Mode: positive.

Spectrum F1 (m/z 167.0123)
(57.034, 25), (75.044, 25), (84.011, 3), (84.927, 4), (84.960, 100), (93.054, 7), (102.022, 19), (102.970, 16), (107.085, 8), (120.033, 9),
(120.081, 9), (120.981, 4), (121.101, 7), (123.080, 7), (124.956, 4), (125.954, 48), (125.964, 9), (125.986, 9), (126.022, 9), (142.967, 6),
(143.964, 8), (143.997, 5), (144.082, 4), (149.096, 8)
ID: Reads as inorganic or metal-containing ion. This scan alone may not settle the call. RT = 197 s

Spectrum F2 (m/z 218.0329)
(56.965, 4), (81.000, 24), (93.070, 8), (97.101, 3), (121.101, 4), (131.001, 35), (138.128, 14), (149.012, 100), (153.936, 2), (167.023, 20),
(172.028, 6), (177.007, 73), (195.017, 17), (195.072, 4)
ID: Reads as metal adduct ion. RT = 197 s

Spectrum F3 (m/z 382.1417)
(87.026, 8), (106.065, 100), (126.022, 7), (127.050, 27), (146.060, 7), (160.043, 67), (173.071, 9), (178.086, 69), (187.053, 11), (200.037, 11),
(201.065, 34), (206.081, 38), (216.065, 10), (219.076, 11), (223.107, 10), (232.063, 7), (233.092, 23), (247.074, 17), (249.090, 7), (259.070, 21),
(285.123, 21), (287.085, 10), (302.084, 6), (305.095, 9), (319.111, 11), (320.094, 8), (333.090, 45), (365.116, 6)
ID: C17H24N3O5S+; most likely C17H23N3O5S as [M+H]+. No structure assigned. Class: Carboxylic acids and derivatives. RT = 197 s.
Ranked candidates for C17H23N3O5S [M+H]+: COC(=O)C(NC(=O)C(N)c1ccccc1)C1NC(C(=O)O)C(C)(C)S1 (in silico): 14%; not listed: 86%
Peak formulas, by exact mass: 365.116: C17H21N2O5S+; 333.090: C16H17N2O4S+; 320.094: C16H18NO4S+; 319.111: C16H19N2O3S+; 305.095: C15H17N2O3S+; 302.084: C16H16NO3S+; 287.085: C15H15N2O2S+; 285.123: C16H17N2O3+; 249.090: C9H17N2O4S+; 247.074: C9H15N2O4S+; 233.092: C12H13N2O3+; 232.063: C9H14NO4S+; 223.107: C11H15N2O3+; 219.076: C11H11N2O3+; 206.081: C11H12NO3+; 201.065: C11H9N2O2+; 200.037: C8H10NO3S+; 178.086: C10H12NO2+; 173.071: C10H9N2O+; 160.043: C6H10NO2S+; 146.060: C9H8NO+; 127.050: C5H7N2O2+; 126.022: C2H8NO3S+; 106.065: C7H8N+; 87.026: C4H7S+

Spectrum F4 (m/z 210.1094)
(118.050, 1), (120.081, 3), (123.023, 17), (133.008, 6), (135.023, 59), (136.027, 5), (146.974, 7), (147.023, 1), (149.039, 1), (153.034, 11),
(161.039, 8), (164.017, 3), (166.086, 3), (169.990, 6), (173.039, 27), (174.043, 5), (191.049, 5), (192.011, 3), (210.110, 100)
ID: The ion is C9H17NNaO3+. This ion alone may not settle the call. RT = 198 s

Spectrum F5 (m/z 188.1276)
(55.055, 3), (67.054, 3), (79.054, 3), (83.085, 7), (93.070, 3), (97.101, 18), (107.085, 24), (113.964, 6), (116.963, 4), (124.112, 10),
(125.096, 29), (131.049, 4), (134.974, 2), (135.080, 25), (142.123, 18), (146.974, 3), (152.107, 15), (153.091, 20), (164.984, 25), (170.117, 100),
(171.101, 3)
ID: [M+H]+ of C9H17NO3; best candidate, uncertain: 9-amino-9-oxononanoic acid, NC(=O)CCCCCCCC(=O)O. Class: Fatty Acyls. RT = 198 s.
Ranked candidates for C9H17NO3 [M+H]+: 9-amino-9-oxononanoic acid, NC(=O)CCCCCCCC(=O)O: 52%; 8-amino-7-oxononanoic acid, CC(N)C(=O)CCCCCC(=O)O: 7%; 8-amino-2-methyl-8-oxooctanoic acid, CC(CCCCCC(N)=O)C(=O)O: 5%; not listed: 36%
Peak formulas, by exact mass: 170.117: C9H16NO2+; 153.091: C9H13O2+; 152.107: C9H14NO+; 142.123: C8H16NO+; 135.080: C9H11O+; 125.096: C8H13O+; 124.112: C8H14N+; 107.085: C8H11+; 97.101: C7H13+; 83.085: C6H11+

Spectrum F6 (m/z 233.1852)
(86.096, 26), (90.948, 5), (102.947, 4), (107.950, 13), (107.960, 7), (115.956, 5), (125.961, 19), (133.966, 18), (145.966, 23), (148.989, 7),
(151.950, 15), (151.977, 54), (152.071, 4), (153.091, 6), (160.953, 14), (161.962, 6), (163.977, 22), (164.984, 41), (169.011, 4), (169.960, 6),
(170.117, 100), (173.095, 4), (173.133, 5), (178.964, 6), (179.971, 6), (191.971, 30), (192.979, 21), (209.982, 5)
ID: Best ion formula, uncertain: C11H25N2O3+. This ion alone may not settle the call. Some main peaks are unassigned, so the spectrum may be mixed. RT = 199 s

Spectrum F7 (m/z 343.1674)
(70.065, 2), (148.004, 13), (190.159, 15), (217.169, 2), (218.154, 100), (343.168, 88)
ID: Best ion formula, uncertain: C16H27N2O4S+. This ion alone may not settle the call. RT = 201 s.
Peak formulas, by exact mass: 343.168: C16H27N2O4S+ precursor; 218.154: C14H20NO+; 190.159: C13H20N+

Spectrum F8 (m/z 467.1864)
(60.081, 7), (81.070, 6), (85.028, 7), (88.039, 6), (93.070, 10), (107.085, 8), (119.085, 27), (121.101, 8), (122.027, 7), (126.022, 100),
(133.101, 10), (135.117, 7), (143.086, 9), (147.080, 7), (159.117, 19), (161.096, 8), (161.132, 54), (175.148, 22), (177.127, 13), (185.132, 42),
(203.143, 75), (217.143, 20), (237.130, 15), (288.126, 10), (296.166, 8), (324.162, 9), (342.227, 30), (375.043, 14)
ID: Tentative formulas, best first: C19H35N2O7S2+, score 0.11. By mass alone: 161.132 C12H17+, 159.117 C12H15+, 143.086 C11H11+, 135.117 C10H15+, 133.101 C10H13+, 121.101 C9H13+, 119.085 C9H11+, 107.085 C8H11+, 93.070 C7H9+, 88.039 C3H6NO2+, 85.028 C4H5O2+, 81.070 C6H9+, 60.081 C3H10N+. RT = 202 s

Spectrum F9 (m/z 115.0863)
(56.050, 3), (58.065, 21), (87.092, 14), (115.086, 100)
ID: [M+H]+ of C5H10N2O; best candidate, uncertain: 1,3-Dimethyl-2-imidazolidinone, CN1CCN(C)C1=O. RT = 203 s.
Ranked candidates for C5H10N2O [M+H]+: 1,3-Dimethyl-2-imidazolidinone, CN1CCN(C)C1=O: 68%; 1-methylpiperazin-2-one, CN1CCNCC1=O: 7%; not listed: 25%
Peak formulas, by exact mass: 115.086: C5H11N2O+ precursor; 87.092: C4H11N2+; 58.065: C3H8N+; 56.050: C3H6N+

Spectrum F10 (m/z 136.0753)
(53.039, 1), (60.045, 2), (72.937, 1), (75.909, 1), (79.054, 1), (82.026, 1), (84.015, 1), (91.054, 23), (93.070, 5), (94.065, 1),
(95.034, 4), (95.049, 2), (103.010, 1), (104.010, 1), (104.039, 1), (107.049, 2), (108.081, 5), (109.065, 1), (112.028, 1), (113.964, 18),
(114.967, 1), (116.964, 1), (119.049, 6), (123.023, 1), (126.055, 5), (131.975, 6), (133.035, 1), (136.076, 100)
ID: The ion is C8H10NO+. This scan alone may not settle the call. RT = 203 s.
Peak formulas, by exact mass: 136.076: C8H10NO+ precursor; 119.049: C8H7O+; 109.065: C7H9O+; 108.081: C7H10N+; 107.049: C7H7O+; 95.049: C6H7O+; 94.065: C6H8N+; 93.070: C7H9+; 91.054: C7H7+; 79.054: C6H7+; 60.045: C2H6NO+

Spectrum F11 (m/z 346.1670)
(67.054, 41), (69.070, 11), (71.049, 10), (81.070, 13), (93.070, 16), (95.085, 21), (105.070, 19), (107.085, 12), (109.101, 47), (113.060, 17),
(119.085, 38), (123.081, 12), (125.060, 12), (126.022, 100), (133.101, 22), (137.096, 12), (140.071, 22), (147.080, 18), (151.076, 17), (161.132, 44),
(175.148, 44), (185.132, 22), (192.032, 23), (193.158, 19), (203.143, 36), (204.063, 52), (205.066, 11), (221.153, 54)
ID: Tentatively the lipid FA 14:3;O amide of taurine (C16H27NO5S, [M+H]+). RT = 204 s.
Peak formulas, by exact mass: 221.153: C14H21O2+; 203.143: C14H19O+; 193.158: C13H21O+; 192.032: C6H10NO4S+; 185.132: C14H17+; 175.148: C13H19+; 161.132: C12H17+; 151.076: C9H11O2+; 147.080: C10H11O+; 140.071: C7H10NO2+; 137.096: C9H13O+; 133.101: C10H13+; 126.022: C2H8NO3S+; 125.060: C7H9O2+; 123.081: C8H11O+; 119.085: C9H11+; 113.060: C6H9O2+; 109.101: C8H13+; 107.085: C8H11+; 105.070: C8H9+; 95.085: C7H11+; 93.070: C7H9+; 81.070: C6H9+; 71.049: C4H7O+; 69.070: C5H9+; 67.054: C5H7+

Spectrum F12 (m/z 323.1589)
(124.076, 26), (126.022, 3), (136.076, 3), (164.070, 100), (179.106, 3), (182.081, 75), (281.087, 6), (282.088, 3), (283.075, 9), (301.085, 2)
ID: Best ion formula, uncertain: C16H23N2O5+. RT = 204 s.
Peak formulas, by exact mass: 182.081: C9H12NO3+; 164.070: C9H10NO2+; 124.076: C7H10NO+

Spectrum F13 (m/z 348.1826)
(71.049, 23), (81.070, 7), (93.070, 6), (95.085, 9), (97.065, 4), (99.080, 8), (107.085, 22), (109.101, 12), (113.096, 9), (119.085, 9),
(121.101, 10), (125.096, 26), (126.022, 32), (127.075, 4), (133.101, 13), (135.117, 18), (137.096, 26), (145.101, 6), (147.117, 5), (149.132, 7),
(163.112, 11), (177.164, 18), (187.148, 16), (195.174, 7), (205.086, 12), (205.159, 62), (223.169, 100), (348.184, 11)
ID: C16H30NO5S+; most likely C16H29NO5S as [M+H]+. No structure assigned. RT = 205 s.
Peak formulas, by exact mass: 348.184: C16H30NO5S+ precursor; 223.169: C14H23O2+; 205.159: C14H21O+; 195.174: C13H23O+; 187.148: C14H19+; 177.164: C13H21+; 163.112: C11H15O+; 149.132: C11H17+; 147.117: C11H15+; 145.101: C11H13+; 137.096: C9H13O+; 135.117: C10H15+; 133.101: C10H13+; 126.022: C2H8NO3S+; 125.096: C8H13O+; 121.101: C9H13+; 119.085: C9H11+; 113.096: C7H13O+; 109.101: C8H13+; 107.085: C8H11+; 99.080: C6H11O+; 97.065: C6H9O+; 95.085: C7H11+; 93.070: C7H9+; 81.070: C6H9+; 71.049: C4H7O+

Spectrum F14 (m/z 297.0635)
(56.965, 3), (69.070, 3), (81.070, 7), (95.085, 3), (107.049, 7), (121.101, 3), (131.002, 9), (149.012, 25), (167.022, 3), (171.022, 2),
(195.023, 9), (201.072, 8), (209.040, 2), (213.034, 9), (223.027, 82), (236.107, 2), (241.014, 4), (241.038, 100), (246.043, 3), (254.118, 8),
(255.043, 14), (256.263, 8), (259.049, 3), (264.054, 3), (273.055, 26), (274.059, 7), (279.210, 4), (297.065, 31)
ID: By mass alone: 107.049 C7H7O+, 81.070 C6H9+. RT = 206 s

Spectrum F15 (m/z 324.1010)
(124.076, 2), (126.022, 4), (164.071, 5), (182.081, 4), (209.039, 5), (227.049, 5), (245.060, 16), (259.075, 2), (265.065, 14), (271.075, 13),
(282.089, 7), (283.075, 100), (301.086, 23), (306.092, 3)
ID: Reads as metal adduct ion. RT = 206 s

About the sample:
Sample origin: Panthera leo
Mass spectrometer: Q Exactive
Study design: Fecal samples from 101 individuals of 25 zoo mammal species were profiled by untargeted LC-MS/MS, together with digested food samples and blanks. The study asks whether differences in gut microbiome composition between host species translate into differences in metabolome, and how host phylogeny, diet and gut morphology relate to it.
Method: LC-MS/MS, Q Exactive, DDA
Extract: 50% methanol
Material: feces
Title: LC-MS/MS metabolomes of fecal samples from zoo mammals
Keywords: Feces
